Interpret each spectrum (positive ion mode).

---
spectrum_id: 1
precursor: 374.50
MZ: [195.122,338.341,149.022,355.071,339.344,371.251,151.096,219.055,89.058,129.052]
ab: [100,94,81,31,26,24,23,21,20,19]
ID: Likely siloxane background ion. This scan alone may not settle the call. It comes off at 1283 s.

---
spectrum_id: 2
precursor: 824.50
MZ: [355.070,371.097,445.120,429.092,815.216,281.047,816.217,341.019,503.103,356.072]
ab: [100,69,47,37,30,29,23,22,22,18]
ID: Likely siloxane background ion. It comes off at 1370 s.

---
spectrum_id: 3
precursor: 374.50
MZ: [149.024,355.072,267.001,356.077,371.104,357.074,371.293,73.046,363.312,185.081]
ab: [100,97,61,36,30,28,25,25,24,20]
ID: Likely siloxane background ion. This scan alone may not settle the call. It comes off at 1378 s.

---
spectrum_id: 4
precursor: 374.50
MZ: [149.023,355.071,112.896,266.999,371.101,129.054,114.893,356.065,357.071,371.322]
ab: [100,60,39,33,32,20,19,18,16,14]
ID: Likely siloxane background ion. This scan alone may not settle the call. It comes off at 1620 s.

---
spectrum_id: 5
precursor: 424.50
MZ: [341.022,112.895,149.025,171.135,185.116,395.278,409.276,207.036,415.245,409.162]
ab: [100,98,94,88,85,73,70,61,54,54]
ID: Likely siloxane background ion. This scan alone may not settle the call. It comes off at 1623 s.

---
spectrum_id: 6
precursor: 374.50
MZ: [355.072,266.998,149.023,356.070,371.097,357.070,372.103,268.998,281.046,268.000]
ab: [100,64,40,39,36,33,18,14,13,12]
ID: Likely siloxane background ion. It comes off at 1667 s.

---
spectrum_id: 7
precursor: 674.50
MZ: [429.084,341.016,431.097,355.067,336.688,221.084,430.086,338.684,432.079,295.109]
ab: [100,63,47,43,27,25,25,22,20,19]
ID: Likely siloxane background ion. This scan alone may not settle the call. It comes off at 1676 s.

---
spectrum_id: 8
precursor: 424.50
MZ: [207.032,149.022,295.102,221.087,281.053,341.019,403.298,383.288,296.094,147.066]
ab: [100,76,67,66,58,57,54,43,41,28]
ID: Likely siloxane background ion. This scan alone may not settle the call. It comes off at 1678 s.

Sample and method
Acquired on: TripleTOF 5600+
Run type: blank
Method: SWATH positive mode
Project: Metabolomics and Lipidomics Screening Reveal Reprogrammed Signaling Pathways toward Cancer Development in Non-Alcoholic Steatohepatitis
